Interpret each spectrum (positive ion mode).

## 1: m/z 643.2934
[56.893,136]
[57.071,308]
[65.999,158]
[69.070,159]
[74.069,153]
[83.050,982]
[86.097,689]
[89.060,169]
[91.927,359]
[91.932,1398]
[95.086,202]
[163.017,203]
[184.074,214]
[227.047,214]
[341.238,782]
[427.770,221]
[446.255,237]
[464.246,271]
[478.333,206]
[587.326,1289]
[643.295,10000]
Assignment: Low-mass fragments fit 95.086 C7H11+, 89.060 C4H9O2+, 86.097 C5H12N+, 69.070 C5H9+, 57.071 C4H9+. No formula scored well. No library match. Retention 404 s.

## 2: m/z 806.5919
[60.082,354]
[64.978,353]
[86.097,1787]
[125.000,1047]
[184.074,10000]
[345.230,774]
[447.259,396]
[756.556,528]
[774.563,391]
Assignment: A weak lead: PC 35:1;O2, C43H84NO10P, [M+H]+. This scan alone may not settle the call. Retention 405 s.
Peak assignments: 756.556: C42H79NO8P+ (loss of CH6O2) | 345.230: C18H33O6+ | 125.000: C2H6O4P+ | 86.097: C5H12N+

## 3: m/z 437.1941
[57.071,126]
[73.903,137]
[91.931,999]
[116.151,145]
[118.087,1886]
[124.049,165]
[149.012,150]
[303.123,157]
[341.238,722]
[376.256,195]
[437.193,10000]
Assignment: Low-mass fragments fit 118.087 C5H12NO2+, 57.071 C4H9+. No formula scored well. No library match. Retention 405 s.

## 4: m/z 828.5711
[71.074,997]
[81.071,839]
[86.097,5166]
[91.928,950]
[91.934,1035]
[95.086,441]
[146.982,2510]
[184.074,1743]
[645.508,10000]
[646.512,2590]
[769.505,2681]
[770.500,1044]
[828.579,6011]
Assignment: A weak lead: PC 35:1;O2, C43H84NO10P, [M+Na]+. Retention 406 s.
Peak assignments: 828.579: precursor | 770.500: C39H74NNaO10P+ (loss of C4H10) | 769.505: C40H75NaO10P+ (loss of C3H9N) | 146.982: C2H5NaO4P+ | 95.086: C7H11+ | 86.097: C5H12N+ | 81.071: C6H9+

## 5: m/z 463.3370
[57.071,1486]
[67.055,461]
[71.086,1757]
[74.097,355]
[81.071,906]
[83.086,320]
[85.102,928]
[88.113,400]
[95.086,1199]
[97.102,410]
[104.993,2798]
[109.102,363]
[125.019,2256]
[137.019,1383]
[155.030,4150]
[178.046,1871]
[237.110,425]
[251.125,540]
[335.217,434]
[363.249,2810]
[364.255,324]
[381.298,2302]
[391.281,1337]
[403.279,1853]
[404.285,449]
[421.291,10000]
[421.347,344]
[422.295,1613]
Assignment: Neutral losses: C3H6 to 421.291. Low-mass fragments fit 95.086 C7H11+, 85.102 C6H13+, 81.071 C6H9+, 71.086 C5H11+, 57.071 C4H9+. Ranked ion formulas (unconfirmed): C25H52O3PS+ 0.34. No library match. Retention 406 s.

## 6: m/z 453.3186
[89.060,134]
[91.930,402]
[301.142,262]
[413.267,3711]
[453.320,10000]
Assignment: Ion formula probably C24H46NaO6+. This scan alone may not settle the call. Retention 408 s.

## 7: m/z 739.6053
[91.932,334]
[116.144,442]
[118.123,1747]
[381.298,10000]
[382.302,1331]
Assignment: Ion formula probably C42H84NaO8+. Retention 409 s.
Peak assignments: 381.298: C21H42NaO4+

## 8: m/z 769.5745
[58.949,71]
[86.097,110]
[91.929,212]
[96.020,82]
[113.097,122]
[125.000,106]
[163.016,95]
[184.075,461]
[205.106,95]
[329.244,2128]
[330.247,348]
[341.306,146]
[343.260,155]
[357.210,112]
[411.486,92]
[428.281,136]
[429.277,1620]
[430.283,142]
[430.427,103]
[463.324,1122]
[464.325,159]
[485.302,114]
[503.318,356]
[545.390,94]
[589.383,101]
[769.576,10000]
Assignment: A weak lead: PA 39:0, C42H83O8P, [M+Na]+. Another ion of the same compound would help confirm this. Retention 410 s.
Peak assignments: 769.576: precursor | 589.383: C29H59NaO8P+ | 503.318: C26H48O7P+ | 485.302: C24H47NaO6P+ | 463.324: C24H48O6P+ | 341.306: C21H41O3+ | 113.097: C7H13O+

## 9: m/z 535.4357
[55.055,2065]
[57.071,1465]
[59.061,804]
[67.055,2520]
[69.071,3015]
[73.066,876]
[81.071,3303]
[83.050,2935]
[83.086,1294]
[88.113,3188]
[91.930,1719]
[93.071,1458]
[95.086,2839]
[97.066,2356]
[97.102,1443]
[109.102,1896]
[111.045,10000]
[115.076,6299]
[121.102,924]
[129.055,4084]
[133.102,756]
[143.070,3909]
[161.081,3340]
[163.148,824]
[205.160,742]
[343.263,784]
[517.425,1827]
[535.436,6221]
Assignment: Neutral losses: H2O to 517.425. Low-mass fragments fit 133.102 C10H13+, 121.102 C9H13+, 109.102 C8H13+, 97.102 C7H13+, 95.086 C7H11+, 93.071 C7H9+, 88.113 C5H14N+, 83.086 C6H11+, 81.071 C6H9+, 69.071 C5H9+, 67.055 C5H7+, 59.061 C2H7N2+, 57.071 C4H9+, 55.055 C4H7+. No formula scored well. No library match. Retention 410 s.

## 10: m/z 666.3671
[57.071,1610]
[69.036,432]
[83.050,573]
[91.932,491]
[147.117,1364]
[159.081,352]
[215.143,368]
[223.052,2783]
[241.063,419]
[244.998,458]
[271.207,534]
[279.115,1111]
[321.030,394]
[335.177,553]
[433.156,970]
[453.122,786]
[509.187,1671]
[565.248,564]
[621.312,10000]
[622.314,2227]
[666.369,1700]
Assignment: Neutral losses: C2H7N to 621.312. Low-mass fragments fit 147.117 C11H15+, 57.071 C4H9+. No formula scored well. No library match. Retention 411 s.

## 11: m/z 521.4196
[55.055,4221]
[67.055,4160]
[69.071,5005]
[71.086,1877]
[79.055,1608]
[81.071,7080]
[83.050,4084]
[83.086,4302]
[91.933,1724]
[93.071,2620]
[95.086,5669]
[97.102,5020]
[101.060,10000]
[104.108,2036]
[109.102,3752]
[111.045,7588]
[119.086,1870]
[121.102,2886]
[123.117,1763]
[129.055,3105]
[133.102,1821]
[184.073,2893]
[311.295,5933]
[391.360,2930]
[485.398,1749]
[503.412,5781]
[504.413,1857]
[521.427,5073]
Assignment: Neutral losses: H2O to 503.412. Low-mass fragments fit 133.102 C10H13+, 123.117 C9H15+, 121.102 C9H13+, 119.086 C9H11+, 109.102 C8H13+, 104.108 C5H14NO+, 97.102 C7H13+, 95.086 C7H11+, 93.071 C7H9+, 83.086 C6H11+, 81.071 C6H9+, 79.055 C6H7+, 71.086 C5H11+, 69.071 C5H9+, 67.055 C5H7+, 55.055 C4H7+. No formula scored well. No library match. Retention 411 s.

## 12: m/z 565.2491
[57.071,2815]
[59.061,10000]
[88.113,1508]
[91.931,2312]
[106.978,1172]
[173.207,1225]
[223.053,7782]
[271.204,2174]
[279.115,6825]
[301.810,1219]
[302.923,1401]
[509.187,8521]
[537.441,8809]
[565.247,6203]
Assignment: Neutral losses: C4H8 to 509.187. Low-mass fragments fit 88.113 C5H14N+, 59.061 C2H7N2+, 57.071 C4H9+. No formula scored well. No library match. Retention 412 s.

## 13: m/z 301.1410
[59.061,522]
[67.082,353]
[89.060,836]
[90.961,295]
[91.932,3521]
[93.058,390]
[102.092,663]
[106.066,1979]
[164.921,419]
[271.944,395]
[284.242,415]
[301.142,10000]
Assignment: Low-mass fragments fit 106.066 C7H8N+, 89.060 C4H9O2+, 59.061 C2H7N2+. No formula scored well. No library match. Retention 413 s.

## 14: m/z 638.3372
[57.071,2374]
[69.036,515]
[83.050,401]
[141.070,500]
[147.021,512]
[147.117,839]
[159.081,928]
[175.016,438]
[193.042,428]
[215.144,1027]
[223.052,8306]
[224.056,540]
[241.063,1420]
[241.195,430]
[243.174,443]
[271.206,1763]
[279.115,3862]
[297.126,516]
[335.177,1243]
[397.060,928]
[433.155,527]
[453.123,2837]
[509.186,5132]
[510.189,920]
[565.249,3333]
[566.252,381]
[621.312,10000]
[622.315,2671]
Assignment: Tentatively CC(C)(C)c1ccc(OP2OCC3(CO2)COP(=O)(Oc2ccc(C(C)(C)C)cc2C(C)(C)C)OC3)c(C(C)(C)C)c1 (C33H50O7P2, [M+NH4]+). Retention 415 s.
Peak assignments: 621.312: C33H51O7P2+ (loss of NH3) | 565.249: C29H43O7P2+ (loss of C4H11N) | 509.186: C25H35O7P2+ | 453.123: C21H27O7P2+ | 433.155: C19H31O7P2+ | 397.060: C17H19O7P2+ | 297.126: C15H22O4P+ | 271.206: C19H27O+ | 243.174: C17H23O+ | 241.195: C18H25+ | 241.063: C11H14O4P+ | 215.144: C15H19O+ | 175.016: C6H8O4P+ | 159.081: C11H11O+ | 147.117: C11H15+ | 147.021: C5H8O3P+ | 141.070: C11H9+ | 83.050: C5H7O+ | 57.071: C4H9+
Chance of each structure for C33H50O7P2 [M+NH4]+: CC(C)(C)c1ccc(OP2OCC3(CO2)COP(=O)(Oc2ccc(C(C)(C)C)cc2C(C)(C)C)OC3)c(C(C)(C)C)c1 (0.55) | not listed (0.45)

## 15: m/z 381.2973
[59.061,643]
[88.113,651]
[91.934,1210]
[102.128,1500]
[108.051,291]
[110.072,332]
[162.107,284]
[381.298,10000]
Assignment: Ion formula C21H42NaO4+; adduct and structure open. Another ion of the same compound would help confirm this. Retention 415 s.

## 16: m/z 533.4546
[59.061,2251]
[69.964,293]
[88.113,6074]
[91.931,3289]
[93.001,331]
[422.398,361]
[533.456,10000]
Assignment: Ion formula C32H62NaO4+; adduct and structure open. Another ion of the same compound would help confirm this. Much of the strong signal is not assigned to this ion. Retention 415 s.

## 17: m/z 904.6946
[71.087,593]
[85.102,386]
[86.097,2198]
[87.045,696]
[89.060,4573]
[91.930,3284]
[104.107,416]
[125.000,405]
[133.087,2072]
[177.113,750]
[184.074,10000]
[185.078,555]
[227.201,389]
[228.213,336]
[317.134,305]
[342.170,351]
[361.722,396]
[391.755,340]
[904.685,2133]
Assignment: Low-mass fragments fit 89.060 C4H9O2+, 87.045 C4H7O2+, 86.097 C5H12N+, 71.087 C5H11+. No formula scored well. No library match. Retention 415 s.

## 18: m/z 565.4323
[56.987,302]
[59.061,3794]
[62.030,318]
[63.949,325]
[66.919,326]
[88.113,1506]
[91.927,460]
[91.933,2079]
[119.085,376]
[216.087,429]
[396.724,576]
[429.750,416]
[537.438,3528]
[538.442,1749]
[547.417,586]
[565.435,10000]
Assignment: Neutral losses: CO to 537.438. Low-mass fragments fit 88.113 C5H14N+, 59.061 C2H7N2+. No formula scored well. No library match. Retention 415 s.

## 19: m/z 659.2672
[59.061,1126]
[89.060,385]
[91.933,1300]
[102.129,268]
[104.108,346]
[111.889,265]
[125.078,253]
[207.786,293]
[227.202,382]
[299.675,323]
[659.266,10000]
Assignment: Ion formula probably C33H50KO7P2+. Another ion of the same compound would help confirm this. Retention 417 s.

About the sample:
Source: Homo sapiens
Acquired on: Q-Exactive
Preparation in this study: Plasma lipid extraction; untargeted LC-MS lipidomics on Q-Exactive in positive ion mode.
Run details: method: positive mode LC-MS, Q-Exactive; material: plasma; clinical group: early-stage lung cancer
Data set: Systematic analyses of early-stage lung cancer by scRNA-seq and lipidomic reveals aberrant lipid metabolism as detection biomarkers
